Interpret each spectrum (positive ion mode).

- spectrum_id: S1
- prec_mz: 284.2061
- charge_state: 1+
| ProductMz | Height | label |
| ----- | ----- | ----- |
| 56.0500 | 7.1 |  |
| 89.0597 | 91.3 | C4H9O2+ |
| 121.0648 | 46.9 | C8H9O+ |
| 122.0683 | 2.5 |  |
| 133.0859 | 71.3 |  |
| 134.0893 | 2.4 |  |
| 146.0812 | 7.7 |  |
| 150.0916 | 2.4 |  |
| 151.0966 | 6.3 | C6H15O4+ |
| 177.1122 | 10.2 |  |
| 195.1227 | 4.8 | C8H19O5+ (C4H11NO lost) |
| 239.1489 | 100.0 | C10H23O6+ (C2H7N lost) |
| 240.1525 | 6.6 |  |
| 266.1384 | 51.8 |  |
| 267.1414 | 5.8 |  |
Call: [M+NH4]+ of C12H26O6; best candidate, uncertain: 3,6,9,12,15-Pentaoxaheptadecan-1-ol, CCOCCOCCOCCOCCOCCO. Likely class: Organooxygen compounds. Eluted at 0.6 min.
Structure candidates for C12H26O6 [M+NH4]+, most likely first: 3,6,9,12,15-Pentaoxaheptadecan-1-ol, CCOCCOCCOCCOCCOCCO (0.52); other (0.48)

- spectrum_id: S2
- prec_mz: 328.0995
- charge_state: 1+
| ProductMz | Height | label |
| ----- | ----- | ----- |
| 70.0654 | 32.4 | C4H8N+ |
| 72.0810 | 16.9 | C4H10N+ |
| 74.0602 | 8.6 | C3H8NO+ |
| 86.0963 | 7.3 | C5H12N+ |
| 87.0441 | 7.3 | C4H7O2+ |
| 88.1121 | 24.8 | C5H14N+ |
| 89.0597 | 100.0 | C4H9O2+ |
| 89.1155 | 8.4 |  |
| 103.0390 | 33.4 | C4H7O3+ |
| 116.0704 | 6.6 | C5H10NO2+ |
| 120.0809 | 7.9 | C8H10N+ |
| 133.0859 | 50.3 |  |
| 177.1122 | 9.4 | C8H17O4+ |
| 182.0673 | 27.5 |  |
| 239.1489 | 16.4 |  |
| 250.0684 | 21.8 | C10H13NNaO5+ (C2H6O3 lost) |
| 268.0788 | 21.4 | C10H15NNaO6+ (C2H4O2 lost) |
| 281.0883 | 8.9 |  |
| 283.1747 | 6.4 |  |
| 310.0887 | 17.4 | C12H17NNaO7+ (H2O lost) |
| 310.1274 | 9.4 |  |
| 328.0999 | 86.9 | precursor |
Call: C12H19NNaO8+; most likely C12H19NO8 as [M+Na]+. No structure assigned. This scan alone may not settle the call. Eluted at 0.6 min.

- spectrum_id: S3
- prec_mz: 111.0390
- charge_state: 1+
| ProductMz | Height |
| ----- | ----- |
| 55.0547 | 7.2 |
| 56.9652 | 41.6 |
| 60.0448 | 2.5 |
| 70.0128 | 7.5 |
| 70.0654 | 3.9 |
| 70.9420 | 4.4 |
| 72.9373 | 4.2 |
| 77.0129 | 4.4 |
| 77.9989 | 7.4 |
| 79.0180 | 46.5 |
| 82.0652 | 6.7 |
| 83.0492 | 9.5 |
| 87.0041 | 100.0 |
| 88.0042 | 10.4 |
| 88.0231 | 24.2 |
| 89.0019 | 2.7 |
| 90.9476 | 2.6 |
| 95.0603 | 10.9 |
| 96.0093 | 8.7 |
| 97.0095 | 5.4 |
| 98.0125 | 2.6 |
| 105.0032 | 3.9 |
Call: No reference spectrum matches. Formula: undetermined. Eluted at 0.6 min.

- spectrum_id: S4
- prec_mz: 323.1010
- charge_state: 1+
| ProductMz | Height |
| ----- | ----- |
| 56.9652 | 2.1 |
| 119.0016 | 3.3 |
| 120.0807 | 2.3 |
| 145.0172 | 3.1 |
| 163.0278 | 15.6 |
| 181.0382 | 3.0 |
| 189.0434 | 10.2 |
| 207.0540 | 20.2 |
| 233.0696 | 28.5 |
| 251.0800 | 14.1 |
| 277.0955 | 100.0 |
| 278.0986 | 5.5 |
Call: Likely metal adduct ion. Eluted at 0.6 min.

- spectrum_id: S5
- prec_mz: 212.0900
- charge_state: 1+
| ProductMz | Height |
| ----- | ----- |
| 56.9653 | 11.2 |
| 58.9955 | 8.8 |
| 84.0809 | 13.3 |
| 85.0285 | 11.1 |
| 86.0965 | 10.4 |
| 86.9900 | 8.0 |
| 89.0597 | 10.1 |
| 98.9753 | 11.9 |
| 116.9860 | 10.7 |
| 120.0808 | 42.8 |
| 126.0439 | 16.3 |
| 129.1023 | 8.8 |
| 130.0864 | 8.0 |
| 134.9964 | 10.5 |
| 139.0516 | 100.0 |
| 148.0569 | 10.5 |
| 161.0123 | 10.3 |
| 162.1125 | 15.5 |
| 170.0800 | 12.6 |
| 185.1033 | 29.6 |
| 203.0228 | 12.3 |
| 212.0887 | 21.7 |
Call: Tentative composition C8H15NNaO4+. This scan alone may not settle the call. Much of the strong signal is not assigned to this ion. Eluted at 0.6 min.

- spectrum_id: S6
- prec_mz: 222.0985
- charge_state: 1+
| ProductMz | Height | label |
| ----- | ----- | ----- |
| 56.9652 | 4.8 |  |
| 84.9598 | 8.1 |  |
| 86.0965 | 3.7 |  |
| 120.0808 | 26.9 |  |
| 130.0651 | 9.2 |  |
| 132.0444 | 3.9 |  |
| 136.0618 | 3.5 |  |
| 139.0515 | 3.2 |  |
| 148.0755 | 3.5 |  |
| 158.0603 | 4.7 |  |
| 158.0965 | 9.3 |  |
| 159.0664 | 3.4 |  |
| 161.0822 | 6.1 | C8H9N4+ (CH3NO2 lost) |
| 175.0866 | 4.0 |  |
| 176.0710 | 10.5 |  |
| 176.1069 | 43.5 |  |
| 176.9808 | 3.2 |  |
| 177.0771 | 7.2 | C8H9N4O+ (CH3NO lost) |
| 204.0880 | 100.0 | C9H10N5O+ (H2O lost) |
| 205.0714 | 7.9 | C9H9N4O2+ (NH3 lost) |
| 205.0905 | 3.7 |  |
| 222.0976 | 30.3 | precursor |
Call: C9H12N5O2+; most likely C9H11N5O2 as [M+H]+. No structure assigned. Eluted at 0.6 min.

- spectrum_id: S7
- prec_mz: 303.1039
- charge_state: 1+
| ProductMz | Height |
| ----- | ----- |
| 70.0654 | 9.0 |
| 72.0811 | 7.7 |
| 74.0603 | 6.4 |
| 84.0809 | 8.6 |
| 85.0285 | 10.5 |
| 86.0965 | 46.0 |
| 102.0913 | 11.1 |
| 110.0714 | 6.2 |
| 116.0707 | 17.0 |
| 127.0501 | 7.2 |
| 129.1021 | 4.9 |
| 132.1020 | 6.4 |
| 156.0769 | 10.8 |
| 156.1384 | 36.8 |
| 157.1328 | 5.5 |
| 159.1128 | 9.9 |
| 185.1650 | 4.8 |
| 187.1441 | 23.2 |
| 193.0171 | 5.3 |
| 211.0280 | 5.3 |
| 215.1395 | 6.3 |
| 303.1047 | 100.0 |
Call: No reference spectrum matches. Formula: undetermined. Fragments with one fitting formula: 110.0714 C5H8N3+, 102.0913 C5H12NO+, 86.0965 C5H12N+, 85.0285 C4H5O2+, 84.0809 C5H10N+, 74.0603 C3H8NO+, 72.0811 C4H10N+, 70.0654 C4H8N+. Eluted at 0.6 min.

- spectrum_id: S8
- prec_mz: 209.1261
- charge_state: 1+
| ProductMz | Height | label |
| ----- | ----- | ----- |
| 56.9652 | 4.4 |  |
| 70.0655 | 2.1 |  |
| 72.0810 | 2.0 |  |
| 84.0808 | 3.6 |  |
| 86.0965 | 4.9 | C5H12N+ |
| 88.0757 | 3.6 |  |
| 93.0699 | 3.7 |  |
| 121.0648 | 100.0 | C8H9O+ (CH9N2NaO lost) |
| 122.0681 | 15.3 |  |
| 129.1021 | 2.5 |  |
| 162.9914 | 2.8 |  |
| 186.9649 | 2.0 |  |
| 209.1260 | 73.4 | precursor |
Call: [M+Na]+ of C9H18N2O2; best candidate, uncertain: N-(5-acetamidopentyl)acetamide, CC(=O)NCCCCCNC(C)=O. Likely class: Carboxylic acids and derivatives. Another ion of the same compound would help confirm this. Eluted at 0.6 min.

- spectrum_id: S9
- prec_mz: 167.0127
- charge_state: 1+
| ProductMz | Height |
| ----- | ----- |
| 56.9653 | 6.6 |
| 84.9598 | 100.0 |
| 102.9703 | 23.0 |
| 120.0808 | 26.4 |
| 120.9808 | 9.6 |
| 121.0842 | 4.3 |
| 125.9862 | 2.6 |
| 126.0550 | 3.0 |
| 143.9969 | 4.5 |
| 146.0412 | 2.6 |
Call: Reads as calcium adduct ion (CaC5H7N2O2+). Eluted at 0.6 min.

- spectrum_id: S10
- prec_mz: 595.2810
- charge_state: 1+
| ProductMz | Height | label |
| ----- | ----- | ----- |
| 70.0655 | 5.4 | C4H8N+ |
| 75.0443 | 13.2 | C3H7O2+ |
| 84.0445 | 25.8 | C4H6NO+ |
| 86.0965 | 8.0 | C5H12N+ |
| 87.0554 | 7.2 | C3H7N2O+ |
| 126.0550 | 100.0 | C6H8NO2+ |
| 132.1018 | 8.3 | C6H14NO2+ |
| 138.0550 | 16.0 | C7H8NO2+ |
| 141.1021 | 6.9 | C7H13N2O+ |
| 166.0863 | 13.1 | C9H12NO2+ |
| 168.0656 | 9.6 | C8H10NO3+ |
| 186.0763 | 7.8 | C8H12NO4+ |
| 187.1077 | 17.0 | C8H15N2O3+ |
| 200.1395 | 14.9 | C9H18N3O2+ |
| 204.0868 | 33.5 | C8H14NO5+ |
| 211.1078 | 3.9 |  |
| 212.0918 | 30.2 | C10H14NO4+ |
| 228.1344 | 8.7 | C10H18N3O3+ |
| 229.1184 | 40.1 | C10H17N2O4+ |
| 246.1448 | 77.2 | C10H20N3O4+ |
| 288.1551 | 4.4 | C12H22N3O5+ |
| 449.2237 | 12.6 | C18H33N4O9+ |
Call: C24H43N4O13+; most likely C24H42N4O13 as [M+H]+. No structure assigned. Eluted at 0.6 min.

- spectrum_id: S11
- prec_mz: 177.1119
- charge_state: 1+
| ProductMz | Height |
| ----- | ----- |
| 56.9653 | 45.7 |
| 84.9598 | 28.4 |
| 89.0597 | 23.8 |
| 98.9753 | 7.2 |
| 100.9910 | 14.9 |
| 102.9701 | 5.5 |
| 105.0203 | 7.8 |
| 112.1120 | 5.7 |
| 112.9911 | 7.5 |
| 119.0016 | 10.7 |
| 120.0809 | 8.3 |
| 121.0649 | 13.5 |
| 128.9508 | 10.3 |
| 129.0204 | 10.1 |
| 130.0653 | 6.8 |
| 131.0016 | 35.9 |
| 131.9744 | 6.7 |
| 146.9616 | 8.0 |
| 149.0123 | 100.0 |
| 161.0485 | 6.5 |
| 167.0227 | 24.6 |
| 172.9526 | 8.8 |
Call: Ion formula C8H17O4+; adduct and structure open. This scan alone may not settle the call. Much of the strong signal is not assigned to this ion. Eluted at 0.6 min.

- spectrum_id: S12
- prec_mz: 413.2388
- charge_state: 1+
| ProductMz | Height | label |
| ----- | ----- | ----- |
| 70.0654 | 100.0 | C4H8N+ |
| 72.0811 | 13.9 | C4H10N+ |
| 75.0442 | 18.3 | C3H7O2+ |
| 85.0285 | 8.6 | C4H5O2+ |
| 86.0965 | 20.2 | C5H12N+ |
| 110.0715 | 9.1 | C5H8N3+ |
| 116.0705 | 13.8 | C5H10NO2+ |
| 126.0549 | 11.9 | C6H8NO2+ |
| 129.1020 | 7.8 | C6H13N2O+ |
| 169.1342 | 11.5 | C9H17N2O+ |
| 173.1287 | 6.6 | C8H17N2O2+ |
| 187.1078 | 6.0 | C8H15N2O3+ |
| 197.1289 | 11.8 | C10H17N2O2+ |
| 213.1236 | 89.0 | C10H17N2O3+ |
| 215.1395 | 7.9 | C10H19N2O3+ |
| 217.1187 | 15.8 | C9H17N2O4+ |
| 225.0987 | 8.6 | C9H13N4O3+ |
| 230.1138 | 7.9 | C9H16N3O4+ |
| 244.1295 | 11.7 | C10H18N3O4+ |
| 261.1308 | 32.9 |  |
| 303.1413 | 6.9 |  |
| 314.1700 | 13.7 | C14H24N3O5+ (C5H9NO lost) |
Call: C19H33N4O6+; most likely C19H32N4O6 as [M+H]+. No structure assigned. Likely class: Polypeptides. Eluted at 0.6 min.

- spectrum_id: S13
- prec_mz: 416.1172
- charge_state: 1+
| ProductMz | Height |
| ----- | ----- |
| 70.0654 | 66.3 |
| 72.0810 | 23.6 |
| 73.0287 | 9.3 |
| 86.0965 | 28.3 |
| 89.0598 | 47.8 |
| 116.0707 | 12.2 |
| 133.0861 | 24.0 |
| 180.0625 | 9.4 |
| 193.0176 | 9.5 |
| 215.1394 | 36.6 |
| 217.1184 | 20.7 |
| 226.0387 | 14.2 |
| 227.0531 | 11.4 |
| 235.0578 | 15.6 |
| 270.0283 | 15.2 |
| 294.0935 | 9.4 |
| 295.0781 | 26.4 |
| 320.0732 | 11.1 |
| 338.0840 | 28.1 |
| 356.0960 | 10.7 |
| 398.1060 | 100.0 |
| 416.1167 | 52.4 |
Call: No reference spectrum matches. Tentative formulas, best first: C18H21ClF2N3O4+ (score 0.89, explains 100%). If right, neutral C18H20ClF2N3O4, [M+H]+. Under C18H21ClF2N3O4+: fragments: 398.1060 C18H19ClF2N3O3+, 356.0960 C16H17ClF2N3O2+, 295.0781 C15H13F2O4+, 294.0935 C15H14F2NO3+, 270.0283 C10H9ClN3O4+, 217.1184 C9H17N2O4+, 215.1394 C10H19N2O3+, 180.0625 C10H8F2N+, 116.0707 C5H10NO2+, 86.0965 C5H12N+, 73.0287 C3H5O2+, 72.0810 C4H10N+, 70.0654 C4H8N+. Losses from the precursor: H2O to 398.1060, C2H4O2 to 356.0960. Eluted at 0.6 min.

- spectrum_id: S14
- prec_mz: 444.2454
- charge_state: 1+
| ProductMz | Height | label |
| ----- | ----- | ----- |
| 70.0655 | 100.0 | C4H8N+ |
| 72.0811 | 21.3 | C4H10N+ |
| 73.0288 | 18.4 | C3H5O2+ |
| 75.0443 | 27.5 | C3H7O2+ |
| 84.0445 | 11.8 | C4H6NO+ |
| 84.0809 | 14.5 | C5H10N+ |
| 85.0285 | 10.1 | C4H5O2+ |
| 86.0966 | 38.9 | C5H12N+ |
| 89.0597 | 12.6 | C4H9O2+ |
| 101.0709 | 7.7 | C4H9N2O+ |
| 116.0707 | 11.0 | C5H10NO2+ |
| 129.1021 | 8.7 | C6H13N2O+ |
| 133.0860 | 7.4 |  |
| 171.1129 | 15.2 | C8H15N2O2+ |
| 173.1284 | 16.8 | C8H17N2O2+ |
| 193.0170 | 10.9 |  |
| 201.1229 | 10.4 | C9H17N2O3+ |
| 203.1026 | 74.7 | C8H15N2O4+ |
| 211.0272 | 12.0 |  |
| 215.1394 | 9.3 | C10H19N2O3+ |
| 217.1188 | 23.3 | C9H17N2O4+ |
| 227.1031 | 14.2 | C10H15N2O4+ |
Call: C19H34N5O7+; most likely C19H33N5O7 as [M+H]+. No structure assigned. This scan alone may not settle the call. Eluted at 0.6 min.

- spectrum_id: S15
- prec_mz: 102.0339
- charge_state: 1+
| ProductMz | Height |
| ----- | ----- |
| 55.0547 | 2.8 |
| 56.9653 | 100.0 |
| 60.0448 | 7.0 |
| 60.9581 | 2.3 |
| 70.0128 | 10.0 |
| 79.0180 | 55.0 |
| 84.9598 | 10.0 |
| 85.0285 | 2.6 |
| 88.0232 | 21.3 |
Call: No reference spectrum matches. Formula: undetermined. Eluted at 0.6 min.

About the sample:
Organism: Homo sapiens
Mass spectrometer: Q Exactive
Study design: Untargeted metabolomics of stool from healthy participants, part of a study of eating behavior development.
Run details: method: C18 RP-UHPLC, Q Exactive, positive mode; material: stool; clinical group: healthy; extract: ethanol-water (9:1)
Project: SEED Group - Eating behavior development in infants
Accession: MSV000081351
